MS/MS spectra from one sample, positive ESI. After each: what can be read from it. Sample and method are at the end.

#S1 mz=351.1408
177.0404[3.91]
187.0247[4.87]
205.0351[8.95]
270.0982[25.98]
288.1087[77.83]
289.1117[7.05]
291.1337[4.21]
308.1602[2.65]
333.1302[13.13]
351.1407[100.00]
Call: Tentative composition C16H24NaO7+. This ion alone may not settle the call. Retention 80 s.

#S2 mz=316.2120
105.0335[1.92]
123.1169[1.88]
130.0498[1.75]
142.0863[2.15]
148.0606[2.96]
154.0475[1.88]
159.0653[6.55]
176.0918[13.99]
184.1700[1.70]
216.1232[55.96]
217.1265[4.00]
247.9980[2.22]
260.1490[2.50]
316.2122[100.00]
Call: Tentatively COC(=O)CCC(=O)OCCN1C(C)(C)CC(O)CC1(C)C (C16H29NO5, [M+H]+). Confidence 0.62. Retention 83 s.
Chance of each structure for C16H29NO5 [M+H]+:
  0.62 COC(=O)CCC(=O)OCCN1C(C)(C)CC(O)CC1(C)C
  0.06 C=C(CC(=O)OC)OOCCN1C(C)(C)CC(O)CC1(C)C
  0.03 COC(=O)CCC(=O)OCCN1C(C)(C)CCC(O)C1(C)C
  0.29 something else
Fragment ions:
  m/z 148.0606 C5H10NO4+ loss of C11H20O
  m/z 159.0653 C7H11O4+ loss of C9H19NO
  m/z 176.0918 C7H14NO4+ loss of C9H16O
  m/z 216.1232 C10H18NO4+ loss of C6H12O
  m/z 260.1490 C12H22NO5+ loss of C4H8
  m/z 316.2122 C16H30NO5+ (precursor)

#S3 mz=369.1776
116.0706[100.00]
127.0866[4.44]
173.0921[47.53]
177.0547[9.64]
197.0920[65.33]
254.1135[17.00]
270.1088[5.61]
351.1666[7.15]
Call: Tentative composition C16H25N4O6+. Confidence 0.85. Retention 87 s.
Fragment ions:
  m/z 116.0706 C5H10NO2+
  m/z 127.0866 C6H11N2O+
  m/z 173.0921 C7H13N2O3+ loss of C9H12N2O3
  m/z 177.0547 C10H9O3+ loss of C6H16N4O3
  m/z 197.0920 C9H13N2O3+ loss of C7H12N2O3
  m/z 254.1135 C11H16N3O4+ loss of C5H9NO2
  m/z 270.1088 C11H16N3O5+ loss of C5H9NO
  m/z 351.1666 C16H23N4O5+ loss of H2O

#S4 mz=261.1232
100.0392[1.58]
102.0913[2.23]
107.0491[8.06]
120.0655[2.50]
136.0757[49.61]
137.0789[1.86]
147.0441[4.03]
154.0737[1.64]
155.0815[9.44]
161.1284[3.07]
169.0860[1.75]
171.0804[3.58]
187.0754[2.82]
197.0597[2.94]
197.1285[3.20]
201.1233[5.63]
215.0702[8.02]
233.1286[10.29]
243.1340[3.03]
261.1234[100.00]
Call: Likely cyclo(tyrosyl-prolyl), O=C1NC(Cc2ccc(O)cc2)C(=O)N2CCCC12 or a close isomer (C14H16N2O3, [M+H]+). Class: Carboxylic acids and derivatives. Confidence 0.79. Retention 88 s.
Chance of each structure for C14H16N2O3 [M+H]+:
  0.79 cyclo(tyrosyl-prolyl), O=C1NC(Cc2ccc(O)cc2)C(=O)N2CCCC12
  0.21 something else
Fragment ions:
  m/z 102.0913 C5H12NO+ loss of C9H5NO2
  m/z 107.0491 C7H7O+ loss of C7H10N2O2
  m/z 120.0655 C4H10NO3+ loss of C10H7N
  m/z 136.0757 C8H10NO+ loss of C6H7NO2
  m/z 147.0441 C9H7O2+ loss of C5H10N2O
  m/z 155.0815 C7H11N2O2+ loss of C7H6O
  m/z 171.0804 C12H11O+ loss of C2H6N2O2
  m/z 187.0754 C12H11O2+ loss of C2H6N2O
  m/z 197.0597 C13H9O2+ loss of CH8N2O
  m/z 215.0702 C13H11O3+ loss of CH6N2
  m/z 233.1286 C13H17N2O2+ loss of CO
  m/z 261.1234 C14H17N2O3+ (precursor)

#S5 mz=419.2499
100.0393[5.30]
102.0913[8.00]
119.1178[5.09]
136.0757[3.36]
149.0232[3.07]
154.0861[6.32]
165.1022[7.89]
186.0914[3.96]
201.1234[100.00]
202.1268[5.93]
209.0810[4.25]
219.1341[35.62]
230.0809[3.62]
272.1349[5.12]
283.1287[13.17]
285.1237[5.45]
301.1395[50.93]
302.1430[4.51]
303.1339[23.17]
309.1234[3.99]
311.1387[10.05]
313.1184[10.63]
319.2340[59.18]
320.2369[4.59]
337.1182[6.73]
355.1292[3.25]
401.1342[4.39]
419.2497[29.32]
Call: Tentatively bisucaberin B, NCCCCCN(O)C(=O)CCC(=O)NCCCCCN(O)C(=O)CCC(=O)O (C18H34N4O7, [M+H]+). Class: Fatty Acyls. Confidence 0.57. Retention 95 s.
Chance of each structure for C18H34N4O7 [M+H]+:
  0.57 bisucaberin B, NCCCCCN(O)C(=O)CCC(=O)NCCCCCN(O)C(=O)CCC(=O)O
  0.43 something else
Fragment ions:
  m/z 100.0393 C4H6NO2+
  m/z 102.0913 C5H12NO+
  m/z 119.1178 C5H15N2O+
  m/z 154.0861 C8H12NO2+
  m/z 165.1022 C9H13N2O+
  m/z 201.1234 C9H17N2O3+
  m/z 209.0810 C11H13O4+
  m/z 219.1341 C9H19N2O4+
  m/z 301.1395 C13H21N2O6+ loss of C5H14N2O
  m/z 319.2340 C14H31N4O4+ loss of C4H4O3
  m/z 419.2497 C18H35N4O7+ (precursor)

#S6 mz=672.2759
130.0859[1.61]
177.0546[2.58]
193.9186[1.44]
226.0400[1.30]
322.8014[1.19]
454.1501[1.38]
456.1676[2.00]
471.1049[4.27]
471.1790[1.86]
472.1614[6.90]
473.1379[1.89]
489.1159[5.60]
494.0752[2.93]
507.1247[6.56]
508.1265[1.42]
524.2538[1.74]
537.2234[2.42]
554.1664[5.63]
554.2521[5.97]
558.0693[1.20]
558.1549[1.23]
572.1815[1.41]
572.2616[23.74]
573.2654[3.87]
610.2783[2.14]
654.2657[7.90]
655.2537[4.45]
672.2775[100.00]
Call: Losses from the precursor: H2O to 654.2657. Formula candidates: C33H42N3O12+ 0.34. Retention 97 s.

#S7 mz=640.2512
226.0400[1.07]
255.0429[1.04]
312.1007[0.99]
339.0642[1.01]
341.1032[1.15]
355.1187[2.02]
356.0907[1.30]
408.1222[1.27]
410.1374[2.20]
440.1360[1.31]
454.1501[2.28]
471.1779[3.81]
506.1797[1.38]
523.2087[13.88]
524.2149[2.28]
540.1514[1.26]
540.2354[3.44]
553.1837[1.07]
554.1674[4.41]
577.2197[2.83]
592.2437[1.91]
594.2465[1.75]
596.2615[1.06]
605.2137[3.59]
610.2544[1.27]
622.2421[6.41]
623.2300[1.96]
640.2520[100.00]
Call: Losses from the precursor: H2O to 622.2421, H2O + NH3 to 605.2137, CH2O2 to 594.2465. Formula candidates: C35H39NNaO9+ 0.31; C32H38N3O11+ 0.09. Retention 104 s.

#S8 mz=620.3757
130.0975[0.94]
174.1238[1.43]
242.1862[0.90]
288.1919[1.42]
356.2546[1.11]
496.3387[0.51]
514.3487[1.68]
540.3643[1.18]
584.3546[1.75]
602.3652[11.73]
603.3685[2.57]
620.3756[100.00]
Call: C29H54N3O11+; most likely C29H53N3O11 as [M+H]+. No structure assigned. Confidence 0.81. Retention 115 s.
Chance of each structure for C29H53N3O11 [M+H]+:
  0.19 NC(N)=NCCCC(O)CC(O)CC=CC(O)CC(O)CC=CC(O)CC(O)CC(O)CC=CC(O)CC(O)CC(=O)O (in silico)
  0.81 something else
Fragment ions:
  m/z 130.0975 C5H12N3O+
  m/z 174.1238 C7H16N3O2+
  m/z 242.1862 C12H24N3O2+
  m/z 288.1919 C13H26N3O4+
  m/z 356.2546 C18H34N3O4+
  m/z 496.3387 C26H46N3O6+ loss of C3H8O5
  m/z 514.3487 C26H48N3O7+ loss of C3H6O4
  m/z 540.3643 C28H50N3O7+ loss of CH4O4
  m/z 584.3546 C29H50N3O9+ loss of 2 H2O
  m/z 602.3652 C29H52N3O10+ loss of H2O
  m/z 620.3756 C29H54N3O11+ (precursor)

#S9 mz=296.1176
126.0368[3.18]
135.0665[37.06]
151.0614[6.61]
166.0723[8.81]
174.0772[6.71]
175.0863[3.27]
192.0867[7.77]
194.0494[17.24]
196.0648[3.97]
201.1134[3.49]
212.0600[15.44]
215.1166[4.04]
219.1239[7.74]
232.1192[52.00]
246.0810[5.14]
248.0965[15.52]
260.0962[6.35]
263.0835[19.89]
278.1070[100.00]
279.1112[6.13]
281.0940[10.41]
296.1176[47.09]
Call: C12H18N5O2S+; most likely C12H17N5O2S as [M+H]+. No structure assigned. Confidence 0.81. Retention 124 s.
Fragment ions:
  m/z 135.0665 C6H7N4+ loss of C6H11NO2S
  m/z 151.0614 C6H7N4O+ loss of C6H11NOS
  m/z 166.0723 C6H8N5O+ loss of C6H10OS
  m/z 174.0772 C8H8N5+ loss of C4H10O2S
  m/z 194.0494 C7H8N5S+ loss of C5H10O2
  m/z 212.0600 C7H10N5OS+ loss of C5H8O
  m/z 219.1239 C11H15N4O+ loss of CH3NOS
  m/z 232.1192 C11H14N5O+ loss of CH4OS
  m/z 246.0810 C11H12N5S+ loss of CH6O2
  m/z 248.0965 C11H14N5S+ loss of CH4O2
  m/z 260.0962 C12H14N5S+ loss of 2 H2O
  m/z 263.0835 C11H13N5OS+•
  m/z 278.1070 C12H16N5OS+ loss of H2O
  m/z 281.0940 C11H15N5O2S+•
  m/z 296.1176 C12H18N5O2S+ (precursor)

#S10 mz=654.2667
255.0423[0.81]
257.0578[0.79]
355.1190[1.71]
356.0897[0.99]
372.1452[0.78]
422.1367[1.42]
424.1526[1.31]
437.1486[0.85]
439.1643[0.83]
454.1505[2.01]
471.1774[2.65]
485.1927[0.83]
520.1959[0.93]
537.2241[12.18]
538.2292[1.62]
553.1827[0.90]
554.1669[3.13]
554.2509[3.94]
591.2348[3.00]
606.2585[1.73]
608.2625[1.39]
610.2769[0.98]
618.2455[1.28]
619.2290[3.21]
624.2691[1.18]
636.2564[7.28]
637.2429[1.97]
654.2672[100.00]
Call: Losses from the precursor: H2O to 636.2564, H2O + NH3 to 619.2290, 2 H2O to 618.2455, CH2O2 to 608.2625. Formula candidates: C33H40N3O11+ 0.33; C36H41NNaO9+ 0.18. Retention 125 s.

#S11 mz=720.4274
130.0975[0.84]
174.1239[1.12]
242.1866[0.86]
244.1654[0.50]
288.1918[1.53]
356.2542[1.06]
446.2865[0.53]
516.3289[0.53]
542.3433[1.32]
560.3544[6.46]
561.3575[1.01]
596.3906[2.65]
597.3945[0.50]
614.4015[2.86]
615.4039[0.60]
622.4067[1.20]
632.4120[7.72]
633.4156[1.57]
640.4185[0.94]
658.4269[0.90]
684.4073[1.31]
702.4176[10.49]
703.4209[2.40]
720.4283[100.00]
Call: Losses from the precursor: H2O to 702.4176, 2 H2O to 684.4073. Formula candidates: C34H62N3O13+ 0.24. Retention 126 s.

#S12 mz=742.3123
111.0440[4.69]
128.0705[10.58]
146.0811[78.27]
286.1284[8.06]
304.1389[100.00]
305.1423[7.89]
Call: Formula candidates: C31H52NO19+ 0.90. Assuming C31H52NO19+: peaks explained: 304.1389 C13H22NO7+, 286.1284 C13H20NO6+, 111.0440 C6H7O2+. Retention 132 s.

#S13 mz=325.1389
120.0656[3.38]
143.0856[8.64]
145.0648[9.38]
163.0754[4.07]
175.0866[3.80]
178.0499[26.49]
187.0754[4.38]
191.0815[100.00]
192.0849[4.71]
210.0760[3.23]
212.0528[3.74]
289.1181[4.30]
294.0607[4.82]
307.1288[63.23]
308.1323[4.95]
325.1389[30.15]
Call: Tentatively Quinoxalinedione + 2Methyl +, Cc1cc2[nH]c(=O)c(=O)n(CC(O)C(O)C(O)CO)c2cc1C (C15H20N2O6, [M+H]+). Confidence 0.54. Retention 135 s.
Chance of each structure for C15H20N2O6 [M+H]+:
  0.54 Quinoxalinedione + 2Methyl +, Cc1cc2[nH]c(=O)c(=O)n(CC(O)C(O)C(O)CO)c2cc1C
  0.04 CC1NC(=O)c2ccccc2N(CC(O)C(O)C(O)CO)C1=O
  0.04 Cc1cc2[nH]c(=O)c(=O)[nH]c2c(CC(O)C(O)C(O)CO)c1C
  0.38 something else
Fragment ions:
  m/z 143.0856 C11H11+ loss of C4H10N2O6
  m/z 145.0648 C10H9O+ loss of C5H12N2O5
  m/z 163.0754 C10H11O2+ loss of C5H10N2O4
  m/z 178.0499 C9H8NO3+ loss of C6H13NO3
  m/z 187.0754 C12H11O2+ loss of C3H10N2O4
  m/z 191.0815 C10H11N2O2+ loss of C5H10O4
  m/z 289.1181 C15H17N2O4+ loss of 2 H2O
  m/z 307.1288 C15H19N2O5+ loss of H2O
  m/z 325.1389 C15H21N2O6+ (precursor)

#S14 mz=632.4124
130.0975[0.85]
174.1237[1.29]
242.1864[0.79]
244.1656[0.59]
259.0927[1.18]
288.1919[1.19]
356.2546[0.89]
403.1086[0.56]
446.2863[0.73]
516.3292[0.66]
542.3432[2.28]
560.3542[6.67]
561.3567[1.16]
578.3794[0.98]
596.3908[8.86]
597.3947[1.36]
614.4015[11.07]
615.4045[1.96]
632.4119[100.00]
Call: Tentative composition C32H54N7O6+. This ion alone may not settle the call. Confidence 0.67. Retention 141 s.
Fragment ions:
  m/z 130.0975 C5H12N3O+
  m/z 174.1237 C7H16N3O2+
  m/z 242.1864 C12H24N3O2+
  m/z 244.1656 C11H22N3O3+
  m/z 446.2863 C22H36N7O3+ loss of C10H18O3
  m/z 542.3432 C28H44N7O4+ loss of C4H10O2
  m/z 560.3542 C28H46N7O5+ loss of C4H8O
  m/z 578.3794 C32H48N7O3+ loss of 3 H2O
  m/z 596.3908 C32H50N7O4+ loss of 2 H2O
  m/z 614.4015 C32H52N7O5+ loss of H2O
  m/z 632.4119 C32H54N7O6+ (precursor)

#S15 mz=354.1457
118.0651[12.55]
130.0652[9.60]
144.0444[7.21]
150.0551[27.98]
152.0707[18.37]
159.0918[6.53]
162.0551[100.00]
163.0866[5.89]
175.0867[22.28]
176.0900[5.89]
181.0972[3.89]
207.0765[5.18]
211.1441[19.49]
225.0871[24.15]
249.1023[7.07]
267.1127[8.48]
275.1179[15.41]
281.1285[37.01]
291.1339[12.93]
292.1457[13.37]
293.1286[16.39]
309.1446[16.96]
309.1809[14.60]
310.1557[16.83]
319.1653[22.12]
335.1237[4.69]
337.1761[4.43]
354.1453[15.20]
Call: C19H20N3O4+; most likely C19H19N3O4 as [M+H]+. No structure assigned. Confidence 0.80. Retention 141 s.
Chance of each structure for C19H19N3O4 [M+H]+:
  0.40 Cc1ncc(CO)c(C2NC(C(=O)O)Cc3c2[nH]c2ccccc32)c1O
  0.05 Cc1ncc(CO)c(C=NC(Cc2c[nH]c3ccccc23)C(=O)O)c1O
  0.04 O=C(O)C1=CC(=CC=NC(Cc2c[nH]c3ccccc23)C(=O)O)CCN1
  0.51 something else
Fragment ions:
  m/z 118.0651 C8H8N+
  m/z 130.0652 C9H8N+
  m/z 144.0444 C9H6NO+
  m/z 150.0551 C8H8NO2+
  m/z 152.0707 C8H10NO2+
  m/z 159.0918 C10H11N2+ loss of C9H9NO4
  m/z 162.0551 C9H8NO2+ loss of C10H12N2O2
  m/z 163.0866 C9H11N2O+ loss of C10H9NO3
  m/z 175.0867 C10H11N2O+ loss of C9H9NO3
  m/z 207.0765 C10H11N2O3+ loss of C9H9NO
  m/z 225.0871 C10H13N2O4+ loss of C9H7N
  m/z 249.1023 C16H13N2O+ loss of C3H7NO3
  m/z 267.1127 C16H15N2O2+ loss of C3H5NO2
  m/z 275.1179 C18H15N2O+ loss of CH5NO3
  m/z 281.1285 C17H17N2O2+ loss of C2H3NO2
  m/z 292.1457 C18H18N3O+ loss of CH2O3
  m/z 293.1286 C18H17N2O2+ loss of CH3NO2
  m/z 310.1557 C18H20N3O2+ loss of CO2
  m/z 354.1453 C19H20N3O4+ (precursor)

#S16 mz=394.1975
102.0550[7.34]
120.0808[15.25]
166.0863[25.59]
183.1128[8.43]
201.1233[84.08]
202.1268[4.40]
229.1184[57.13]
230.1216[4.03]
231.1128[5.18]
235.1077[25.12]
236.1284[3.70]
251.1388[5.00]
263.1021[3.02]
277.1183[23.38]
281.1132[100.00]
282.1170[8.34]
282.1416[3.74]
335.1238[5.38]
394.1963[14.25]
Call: Likely Glu-Val-Phe, CC(C)C(NC(=O)C(N)CCC(=O)O)C(=O)NC(Cc1ccccc1)C(=O)O or a close isomer (C19H27N3O6, [M+H]+). Confidence 0.82. Retention 143 s.
Fragment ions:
  m/z 102.0550 C4H8NO2+
  m/z 120.0808 C8H10N+
  m/z 166.0863 C9H12NO2+
  m/z 183.1128 C9H15N2O2+
  m/z 201.1233 C9H17N2O3+ loss of C10H11NO3
  m/z 229.1184 C10H17N2O4+ loss of C9H11NO2
  m/z 231.1128 C13H15N2O2+ loss of C6H13NO4
  m/z 235.1077 C12H15N2O3+ loss of C7H13NO3
  m/z 251.1388 C13H19N2O3+ loss of C6H9NO3
  m/z 277.1183 C14H17N2O4+ loss of C5H11NO2
  m/z 281.1132 C13H17N2O5+ loss of C6H11NO
  m/z 335.1238 C16H19N2O6+ loss of C3H9N
  m/z 394.1963 C19H28N3O6+ (precursor)

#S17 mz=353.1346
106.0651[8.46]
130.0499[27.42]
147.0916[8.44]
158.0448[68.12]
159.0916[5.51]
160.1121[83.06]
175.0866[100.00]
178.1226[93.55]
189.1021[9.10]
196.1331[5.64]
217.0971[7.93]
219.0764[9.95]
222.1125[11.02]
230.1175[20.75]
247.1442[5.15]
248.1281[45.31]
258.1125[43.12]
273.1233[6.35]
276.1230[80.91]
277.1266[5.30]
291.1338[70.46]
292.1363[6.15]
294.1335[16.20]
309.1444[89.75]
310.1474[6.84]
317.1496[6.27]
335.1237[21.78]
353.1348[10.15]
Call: C16H21N2O7+; most likely C16H20N2O7 as [M+H]+. No structure assigned. Class: Diazanaphthalenes. Confidence 0.74. Retention 143 s.
Chance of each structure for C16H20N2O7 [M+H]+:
  0.45 Cc1cc2nc(C(=O)O)c(=O)n(CC(O)C(O)C(O)CO)c2cc1C
  0.55 something else
Fragment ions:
  m/z 106.0651 C7H8N+
  m/z 130.0499 C5H8NO3+
  m/z 147.0916 C9H11N2+
  m/z 158.0448 C6H8NO4+ loss of C10H13NO3
  m/z 159.0916 C10H11N2+ loss of C6H10O7
  m/z 160.1121 C11H14N+ loss of C5H7NO7
  m/z 175.0866 C10H11N2O+ loss of C6H10O6
  m/z 178.1226 C11H16NO+ loss of C5H5NO6
  m/z 189.1021 C11H13N2O+ loss of C5H8O6
  m/z 196.1331 C11H18NO2+ loss of C5H3NO5
  m/z 217.0971 C12H13N2O2+ loss of C4H8O5
  m/z 219.0764 C11H11N2O3+ loss of C5H10O4
  m/z 222.1125 C12H16NO3+ loss of C4H5NO4
  m/z 230.1175 C14H16NO2+ loss of C2H5NO5
  m/z 247.1442 C14H19N2O2+ loss of C2H2O5
  m/z 248.1281 C14H18NO3+ loss of C2H3NO4
  m/z 258.1125 C15H16NO3+ loss of CH5NO4
  m/z 273.1233 C15H17N2O3+ loss of CH4O4
  m/z 276.1230 C15H18NO4+ loss of CH3NO3
  m/z 291.1338 C15H19N2O4+ loss of CH2O3
  m/z 294.1335 C15H20NO5+ loss of CHNO2
  m/z 309.1444 C15H21N2O5+ loss of CO2
  m/z 335.1237 C16H19N2O6+ loss of H2O
  m/z 353.1348 C16H21N2O7+ (precursor)

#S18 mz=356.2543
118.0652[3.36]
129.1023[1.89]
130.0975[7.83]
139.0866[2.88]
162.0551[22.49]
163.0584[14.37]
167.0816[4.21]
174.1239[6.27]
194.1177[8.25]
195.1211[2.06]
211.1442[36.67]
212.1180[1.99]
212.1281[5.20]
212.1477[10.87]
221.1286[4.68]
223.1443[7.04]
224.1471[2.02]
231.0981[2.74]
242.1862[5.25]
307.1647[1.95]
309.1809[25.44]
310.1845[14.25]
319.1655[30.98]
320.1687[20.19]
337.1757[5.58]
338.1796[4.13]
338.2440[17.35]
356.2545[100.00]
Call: Losses from the precursor: H2O to 338.2440. By mass alone: 167.0816 C8H11N2O2+, 139.0866 C7H11N2O+, 129.1023 C6H13N2O+, 118.0652 C8H8N+. Retention 144 s.

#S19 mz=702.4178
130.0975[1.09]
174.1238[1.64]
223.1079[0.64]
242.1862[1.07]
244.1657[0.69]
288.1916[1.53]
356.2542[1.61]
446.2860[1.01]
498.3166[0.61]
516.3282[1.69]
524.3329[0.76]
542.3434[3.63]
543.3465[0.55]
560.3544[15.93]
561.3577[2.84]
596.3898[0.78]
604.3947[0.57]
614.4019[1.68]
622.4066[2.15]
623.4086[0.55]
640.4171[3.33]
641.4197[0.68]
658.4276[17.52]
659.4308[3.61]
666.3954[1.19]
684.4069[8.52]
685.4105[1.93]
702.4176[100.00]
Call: Losses from the precursor: H2O to 684.4069, CO2 to 658.4276. Formula candidates: C34H60N3O12+ 0.09. Retention 145 s.

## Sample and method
Organism: Streptomyces sp.
Acquired on: Q Exactive
Preparation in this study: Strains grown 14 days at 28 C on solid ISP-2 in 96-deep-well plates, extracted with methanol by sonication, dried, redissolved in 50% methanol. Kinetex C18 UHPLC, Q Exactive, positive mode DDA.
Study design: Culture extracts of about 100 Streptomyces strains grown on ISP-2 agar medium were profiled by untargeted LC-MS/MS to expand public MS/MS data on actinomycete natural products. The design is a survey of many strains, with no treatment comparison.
Run details: material: culture extract; medium: ISP-2 agar; method: C18 reversed phase, positive mode DDA, Q Exactive; time: 14 days; extract: methanol
Title: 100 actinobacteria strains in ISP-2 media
